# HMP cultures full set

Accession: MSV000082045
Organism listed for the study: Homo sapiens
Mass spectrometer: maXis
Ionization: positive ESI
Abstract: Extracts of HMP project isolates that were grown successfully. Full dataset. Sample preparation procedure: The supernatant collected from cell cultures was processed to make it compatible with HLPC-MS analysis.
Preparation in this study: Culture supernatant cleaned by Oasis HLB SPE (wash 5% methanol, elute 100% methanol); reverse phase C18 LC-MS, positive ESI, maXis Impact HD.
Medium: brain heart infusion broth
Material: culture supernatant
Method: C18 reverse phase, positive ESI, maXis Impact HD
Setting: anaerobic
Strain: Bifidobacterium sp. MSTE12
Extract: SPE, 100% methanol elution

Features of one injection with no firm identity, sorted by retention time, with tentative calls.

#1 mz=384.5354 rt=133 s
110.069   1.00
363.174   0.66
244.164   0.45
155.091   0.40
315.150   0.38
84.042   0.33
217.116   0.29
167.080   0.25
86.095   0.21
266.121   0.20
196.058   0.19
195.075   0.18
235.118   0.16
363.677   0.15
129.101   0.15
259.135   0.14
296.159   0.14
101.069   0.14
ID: By mass alone: 86.095 C5H12N+. Possible markers: 86.095 (leucine or isoleucine immonium). No formula scored well. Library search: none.

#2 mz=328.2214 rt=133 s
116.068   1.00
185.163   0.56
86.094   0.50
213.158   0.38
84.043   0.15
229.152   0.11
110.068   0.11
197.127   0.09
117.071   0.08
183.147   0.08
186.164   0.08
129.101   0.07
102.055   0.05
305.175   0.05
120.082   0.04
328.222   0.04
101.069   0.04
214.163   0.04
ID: Ion formula C16H30N3O4+; adduct and structure open. This scan alone may not settle the call. Much of the strong signal is not assigned to this ion.

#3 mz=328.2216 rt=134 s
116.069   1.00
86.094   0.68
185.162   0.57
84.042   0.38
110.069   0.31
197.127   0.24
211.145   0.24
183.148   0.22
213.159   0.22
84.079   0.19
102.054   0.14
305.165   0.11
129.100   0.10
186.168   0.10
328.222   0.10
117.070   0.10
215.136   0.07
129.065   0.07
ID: Ion formula C16H30N3O4+; adduct and structure open. This scan alone may not settle the call.

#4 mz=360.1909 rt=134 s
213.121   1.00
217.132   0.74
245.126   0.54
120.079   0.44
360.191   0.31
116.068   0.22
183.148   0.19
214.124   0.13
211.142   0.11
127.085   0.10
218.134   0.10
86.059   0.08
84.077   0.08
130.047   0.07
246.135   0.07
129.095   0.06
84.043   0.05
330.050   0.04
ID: Likely Phe-Pro-Pro, NC(Cc1ccccc1)C(=O)N1CCCC1C(=O)N1CCCC1C(=O)O or a close isomer (C19H25N3O4, [M+H]+). Likely class: Polypeptides. Estimated probability 0.71.
Ranked candidates for C19H25N3O4 [M+H]+: Phe-Pro-Pro, NC(Cc1ccccc1)C(=O)N1CCCC1C(=O)N1CCCC1C(=O)O (71%) | other (29%)
Peak assignments: 360.191: C19H26N3O4+ precursor | 245.126: C14H17N2O2+ (C5H9NO2 lost) | 217.132: C13H17N2O+ (C6H9NO3 lost) | 213.121: C10H17N2O3+ (C9H9NO lost) | 183.148: C10H19N2O+ (C9H7NO3 lost) | 127.085: C6H11N2O+ | 86.059: C4H8NO+

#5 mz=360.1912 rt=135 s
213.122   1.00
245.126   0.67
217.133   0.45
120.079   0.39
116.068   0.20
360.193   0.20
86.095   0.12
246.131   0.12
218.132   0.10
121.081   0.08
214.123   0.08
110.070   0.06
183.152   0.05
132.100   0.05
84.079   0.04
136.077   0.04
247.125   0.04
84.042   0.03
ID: Ion C19H26N3O4+, likely [M+H]+ of C19H25N3O4; structure open. This scan alone may not settle the call. Estimated probability 0.85.
Ranked candidates for C19H25N3O4 [M+H]+: Phe-Pro-Pro, NC(Cc1ccccc1)C(=O)N1CCCC1C(=O)N1CCCC1C(=O)O (31%) | Pro-Phe-Pro, O=C(NC(Cc1ccccc1)C(=O)N1CCCC1C(=O)O)C1CCCN1 (8%) | other (61%)
Peak assignments: 360.193: C19H26N3O4+ precursor | 217.133: C13H17N2O+ (C6H9NO3 lost) | 213.122: C10H17N2O3+ (C9H9NO lost) | 110.070: C5H8N3+

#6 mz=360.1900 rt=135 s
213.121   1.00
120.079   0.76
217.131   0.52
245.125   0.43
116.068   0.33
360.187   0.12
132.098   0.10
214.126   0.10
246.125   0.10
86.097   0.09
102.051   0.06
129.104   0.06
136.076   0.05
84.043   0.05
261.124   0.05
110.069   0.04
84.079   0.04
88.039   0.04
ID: Likely Phe-Pro-Pro, NC(Cc1ccccc1)C(=O)N1CCCC1C(=O)N1CCCC1C(=O)O or a close isomer (C19H25N3O4, [M+H]+). Likely class: Polypeptides. Estimated probability 0.72.
Ranked candidates for C19H25N3O4 [M+H]+: Phe-Pro-Pro, NC(Cc1ccccc1)C(=O)N1CCCC1C(=O)N1CCCC1C(=O)O (72%) | other (28%)
Peak assignments: 360.187: C19H26N3O4+ precursor | 261.124: C14H17N2O3+ (C5H9NO lost) | 213.121: C10H17N2O3+ (C9H9NO lost) | 136.076: C8H10NO+ | 86.097: C5H12N+

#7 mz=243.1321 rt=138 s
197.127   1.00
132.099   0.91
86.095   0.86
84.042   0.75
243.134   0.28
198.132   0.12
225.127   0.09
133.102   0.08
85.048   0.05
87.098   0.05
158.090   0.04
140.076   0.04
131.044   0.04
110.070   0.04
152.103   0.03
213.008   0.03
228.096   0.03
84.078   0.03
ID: Ion formula C11H19N2O4+; adduct and structure open. This scan alone may not settle the call.

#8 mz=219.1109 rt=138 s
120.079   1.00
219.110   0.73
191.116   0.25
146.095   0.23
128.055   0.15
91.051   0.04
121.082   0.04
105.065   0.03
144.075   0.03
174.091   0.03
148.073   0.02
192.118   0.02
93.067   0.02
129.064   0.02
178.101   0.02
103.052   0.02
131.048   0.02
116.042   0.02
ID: Ion formula probably C12H15N2O2+. This scan alone may not settle the call.

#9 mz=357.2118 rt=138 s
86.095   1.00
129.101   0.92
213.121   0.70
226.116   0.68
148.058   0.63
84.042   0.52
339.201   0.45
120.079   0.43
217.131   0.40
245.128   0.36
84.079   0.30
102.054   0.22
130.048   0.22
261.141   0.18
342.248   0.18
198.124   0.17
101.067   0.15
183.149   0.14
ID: Ion C16H29N4O5+, likely [M+H]+ of C16H28N4O5; structure open. Estimated probability 0.83.
Peak assignments: 339.201: C16H27N4O4+ (H2O lost) | 245.128: C14H17N2O2+ (C2H12N2O3 lost) | 226.116: C10H16N3O3+ (C6H13NO2 lost) | 198.124: C9H16N3O2+ (C7H13NO3 lost) | 183.149: C10H19N2O+ (C6H10N2O4 lost)

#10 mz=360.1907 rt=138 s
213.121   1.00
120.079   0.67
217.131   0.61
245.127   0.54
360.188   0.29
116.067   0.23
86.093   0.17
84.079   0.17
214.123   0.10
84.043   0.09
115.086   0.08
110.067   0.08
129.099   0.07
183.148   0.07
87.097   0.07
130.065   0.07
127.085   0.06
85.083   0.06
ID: Likely Phe-Pro-Pro, NC(Cc1ccccc1)C(=O)N1CCCC1C(=O)N1CCCC1C(=O)O or a close isomer (C19H25N3O4, [M+H]+). Likely class: Polypeptides. Estimated probability 0.71.
Ranked candidates for C19H25N3O4 [M+H]+: Phe-Pro-Pro, NC(Cc1ccccc1)C(=O)N1CCCC1C(=O)N1CCCC1C(=O)O (71%) | other (29%)
Peak assignments: 360.188: C19H26N3O4+ precursor | 245.127: C14H17N2O2+ (C5H9NO2 lost) | 217.131: C13H17N2O+ (C6H9NO3 lost) | 213.121: C10H17N2O3+ (C9H9NO lost) | 183.148: C10H19N2O+ (C9H7NO3 lost) | 130.065: C9H8N+ | 127.085: C6H11N2O+ | 115.086: C5H11N2O+ | 84.079: C5H10N+ | 84.043: C4H6NO+

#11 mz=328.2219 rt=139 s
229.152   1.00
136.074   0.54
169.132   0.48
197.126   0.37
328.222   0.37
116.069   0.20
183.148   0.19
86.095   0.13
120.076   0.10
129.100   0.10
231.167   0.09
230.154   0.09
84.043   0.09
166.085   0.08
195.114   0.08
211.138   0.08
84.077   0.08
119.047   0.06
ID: Ion C16H30N3O4+, likely [M+H]+ of C16H29N3O4; structure open. Much of the strong signal is not assigned to this ion.

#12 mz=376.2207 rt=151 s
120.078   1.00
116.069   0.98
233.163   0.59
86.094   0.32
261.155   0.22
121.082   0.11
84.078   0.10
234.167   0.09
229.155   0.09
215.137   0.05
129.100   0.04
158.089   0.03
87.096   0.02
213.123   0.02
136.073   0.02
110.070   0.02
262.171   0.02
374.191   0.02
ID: Ion formula probably C20H30N3O4+. This scan alone may not settle the call. Much of the strong signal is not assigned to this ion.

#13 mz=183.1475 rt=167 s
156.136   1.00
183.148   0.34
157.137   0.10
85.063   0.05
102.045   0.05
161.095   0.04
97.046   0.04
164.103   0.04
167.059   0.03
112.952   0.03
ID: Ion formula probably C10H19N2O+. This scan alone may not settle the call. Much of the strong signal is not assigned to this ion.

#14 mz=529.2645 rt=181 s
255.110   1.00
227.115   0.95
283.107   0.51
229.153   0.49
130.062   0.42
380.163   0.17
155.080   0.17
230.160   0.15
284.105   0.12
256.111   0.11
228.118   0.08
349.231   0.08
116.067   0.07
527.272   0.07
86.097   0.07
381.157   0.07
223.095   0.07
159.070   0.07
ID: Ion formula probably C27H37N4O7+. Another ion of the same compound would help confirm this. Estimated probability 0.75.
Peak assignments: 380.163: C26H22NO2+ (CH15N3O5 lost) | 284.105: C20H14NO+ | 283.107: C16H15N2O3+ | 255.110: C15H15N2O2+ | 229.153: C11H21N2O3+ | 227.115: C14H15N2O+ | 223.095: C12H15O4+ | 155.080: C7H11N2O2+ | 86.097: C5H12N+

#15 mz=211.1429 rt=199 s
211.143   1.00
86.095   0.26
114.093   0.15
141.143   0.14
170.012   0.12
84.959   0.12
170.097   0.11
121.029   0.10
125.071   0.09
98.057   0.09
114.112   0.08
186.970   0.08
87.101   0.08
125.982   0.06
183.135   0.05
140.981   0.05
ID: Ion formula C11H19N2O2+; adduct and structure open. This scan alone may not settle the call.

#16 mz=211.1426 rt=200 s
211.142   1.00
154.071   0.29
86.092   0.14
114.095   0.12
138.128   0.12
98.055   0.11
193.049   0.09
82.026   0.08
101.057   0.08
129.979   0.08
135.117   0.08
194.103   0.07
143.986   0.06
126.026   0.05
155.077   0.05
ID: Ion formula probably C11H19N2O2+.

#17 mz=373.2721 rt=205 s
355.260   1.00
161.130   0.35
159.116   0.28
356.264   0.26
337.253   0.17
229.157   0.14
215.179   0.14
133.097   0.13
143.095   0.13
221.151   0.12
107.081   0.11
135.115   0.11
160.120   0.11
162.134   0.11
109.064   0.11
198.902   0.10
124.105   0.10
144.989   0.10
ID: Losses from the precursor: H2O to 355.260. By mass alone: 159.116 C12H15+, 107.081 C3H11N2O2+. Candidate ion formulas, none certain: C22H38NaO3+, score 0.08. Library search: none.

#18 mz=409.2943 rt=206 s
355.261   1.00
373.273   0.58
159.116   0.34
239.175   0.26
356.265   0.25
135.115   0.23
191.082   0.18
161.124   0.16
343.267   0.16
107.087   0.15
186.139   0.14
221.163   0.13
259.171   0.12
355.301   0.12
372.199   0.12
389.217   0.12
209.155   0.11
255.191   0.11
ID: Ion formula C24H41O5+; adduct and structure open. Much of the strong signal is not assigned to this ion.

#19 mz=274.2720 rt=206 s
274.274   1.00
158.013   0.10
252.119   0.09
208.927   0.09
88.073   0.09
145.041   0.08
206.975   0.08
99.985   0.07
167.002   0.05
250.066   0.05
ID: Ion formula C16H36NO2+; adduct and structure open. This scan alone may not settle the call.

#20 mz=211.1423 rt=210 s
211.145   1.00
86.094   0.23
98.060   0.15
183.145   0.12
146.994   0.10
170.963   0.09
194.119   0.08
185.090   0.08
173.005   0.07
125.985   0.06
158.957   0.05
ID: Ion formula C11H19N2O2+; adduct and structure open. This scan alone may not settle the call.

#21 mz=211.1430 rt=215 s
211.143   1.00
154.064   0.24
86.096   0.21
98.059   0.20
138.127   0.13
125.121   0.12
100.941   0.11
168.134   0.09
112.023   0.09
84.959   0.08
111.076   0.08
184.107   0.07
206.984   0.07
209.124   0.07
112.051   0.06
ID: Ion formula C11H19N2O2+; adduct and structure open. This scan alone may not settle the call.

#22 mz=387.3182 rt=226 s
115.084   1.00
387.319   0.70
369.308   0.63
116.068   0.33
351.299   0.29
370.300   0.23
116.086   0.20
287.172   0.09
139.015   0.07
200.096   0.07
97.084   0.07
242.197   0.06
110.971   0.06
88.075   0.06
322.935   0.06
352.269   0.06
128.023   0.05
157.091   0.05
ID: Ion formula C21H43N2O4+; adduct and structure open. This scan alone may not settle the call.

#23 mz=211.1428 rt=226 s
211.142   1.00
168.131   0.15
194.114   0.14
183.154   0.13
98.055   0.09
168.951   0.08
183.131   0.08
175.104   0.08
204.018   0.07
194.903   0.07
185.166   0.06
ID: Ion formula probably C11H19N2O2+. This scan alone may not settle the call.

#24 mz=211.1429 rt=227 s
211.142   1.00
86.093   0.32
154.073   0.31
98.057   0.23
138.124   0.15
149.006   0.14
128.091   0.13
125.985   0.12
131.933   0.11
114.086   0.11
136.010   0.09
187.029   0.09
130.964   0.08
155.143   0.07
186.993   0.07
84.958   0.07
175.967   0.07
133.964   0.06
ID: Ion formula C11H19N2O2+; adduct and structure open. This scan alone may not settle the call. Much of the strong signal is not assigned to this ion.

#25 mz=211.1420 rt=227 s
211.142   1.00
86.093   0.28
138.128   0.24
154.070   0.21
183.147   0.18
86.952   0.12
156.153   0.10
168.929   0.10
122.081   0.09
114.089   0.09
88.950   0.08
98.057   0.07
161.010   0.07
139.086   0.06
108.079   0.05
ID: Losses from the precursor: CO to 183.147. No formula scored well. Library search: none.
